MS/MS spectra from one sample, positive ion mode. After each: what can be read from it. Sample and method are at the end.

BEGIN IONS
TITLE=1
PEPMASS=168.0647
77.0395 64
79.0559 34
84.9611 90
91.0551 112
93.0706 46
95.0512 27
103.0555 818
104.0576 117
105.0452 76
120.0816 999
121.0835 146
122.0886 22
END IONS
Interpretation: Fragments with one fitting formula: 120.0816 C8H10N+, 105.0452 C6H5N2+, 91.0551 C7H7+, 77.0395 C6H5+. Commonly read as 120.0816 (phenylalanine immonium), though other structures fit. Observed at 0.5 min.

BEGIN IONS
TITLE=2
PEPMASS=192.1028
84.9596 48
107.0497 153 C7H7O+ (C4H7NO lost)
107.0746 93
108.0815 104 C7H10N+ (C4H4O2 lost)
132.0821 48 C9H10N+ (C2H4O2 lost)
134.0633 148
135.0446 290 C8H7O2+ (C3H7N lost)
136.0514 33
149.0831 168
150.0923 466 C9H12NO+ (C2H2O lost)
151.0954 41
174.0898 32
181.0769 81
192.1026 999 C11H14NO2+ (precursor)
END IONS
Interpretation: The ion is C11H14NO2+. This scan alone may not settle the call. (p = 0.93). Observed at 2.7 min.

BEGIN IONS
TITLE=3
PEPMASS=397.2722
115.9609 34
135.1177 42 C10H15+
311.9459 32
357.2801 121
397.2725 999 C24H38NaO3+ (precursor)
END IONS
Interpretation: Ion formula probably C24H38NaO3+. (p = 0.66). Observed at 5.3 min.

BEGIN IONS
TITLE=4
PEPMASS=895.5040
109.0297 636 C6H5O2+
127.0401 210 C6H7O3+
135.1171 91 C10H15+
139.0390 117 C7H7O3+
169.0514 999
170.0561 95
175.1482 85 C13H19+
187.0568 64
215.1782 79
229.0731 445 C10H13O6+
289.0931 431 C12H17O8+
421.3458 201
439.3588 205 C30H47O2+
457.3696 253 C30H49O3+
END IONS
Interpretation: The ion is C47H75O16+. Likely class: Prenol lipids. (p = 0.94). Observed at 6.3 min.

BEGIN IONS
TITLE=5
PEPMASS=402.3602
115.9629 61
117.9590 37
159.1178 39
183.1154 36
283.2634 999 C18H35O2+ (C5H13NO2 lost)
284.2661 338
311.2970 80 C20H39O2+ (C3H9NO2 lost)
349.2864 31
400.3420 36
402.3622 48 C23H48NO4+ (precursor)
END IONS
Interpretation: The ion is C23H48NO4+. This scan alone may not settle the call. (p = 0.90). Observed at 6.7 min.

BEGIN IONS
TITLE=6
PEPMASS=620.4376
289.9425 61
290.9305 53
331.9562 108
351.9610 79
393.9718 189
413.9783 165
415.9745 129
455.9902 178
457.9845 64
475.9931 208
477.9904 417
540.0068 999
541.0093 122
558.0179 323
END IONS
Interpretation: Ion formula probably C32H62NO10+. This spectrum alone may not be enough to confirm it. Much of the strong signal is not assigned to this ion. Observed at 6.8 min.

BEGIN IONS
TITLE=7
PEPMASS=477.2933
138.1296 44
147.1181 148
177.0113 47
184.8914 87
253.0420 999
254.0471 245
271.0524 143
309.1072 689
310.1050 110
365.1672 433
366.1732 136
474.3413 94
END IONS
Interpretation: Fragments with one fitting formula: 147.1181 C11H15+. Tentative formulas, best first: C31H42O2P+ (56% of fragment height). Observed at 9.7 min.

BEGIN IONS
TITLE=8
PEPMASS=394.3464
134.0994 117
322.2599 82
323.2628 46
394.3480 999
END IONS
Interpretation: The ion is C28H44N+. This scan alone may not settle the call. Observed at 9.9 min.

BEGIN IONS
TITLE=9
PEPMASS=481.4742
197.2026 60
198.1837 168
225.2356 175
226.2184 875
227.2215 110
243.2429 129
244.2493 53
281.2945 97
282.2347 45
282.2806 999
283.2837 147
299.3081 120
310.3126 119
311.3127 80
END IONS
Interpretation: Tentative formulas, best first: C30H61N2O2+ (48% of fragment height). If right, neutral C30H60N2O2, [M+H]+. If C30H61N2O2+: assigned ions: 310.3126 C20H40NO+, 299.3081 C18H39N2O+, 282.2806 C18H36NO+, 226.2184 C14H28NO+, 197.2026 C12H25N2+. Observed at 10.0 min.

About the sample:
Organism: Acinonyx jubatus
Acquired on: maXis
Preparation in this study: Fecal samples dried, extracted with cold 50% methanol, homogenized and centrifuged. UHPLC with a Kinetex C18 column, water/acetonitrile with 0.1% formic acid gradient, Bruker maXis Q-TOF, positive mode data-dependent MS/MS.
Sample: extract: 50% methanol; material: feces; treatment: diet transition phase 2; method: C18 UHPLC, maXis Q-TOF, positive mode
Dataset: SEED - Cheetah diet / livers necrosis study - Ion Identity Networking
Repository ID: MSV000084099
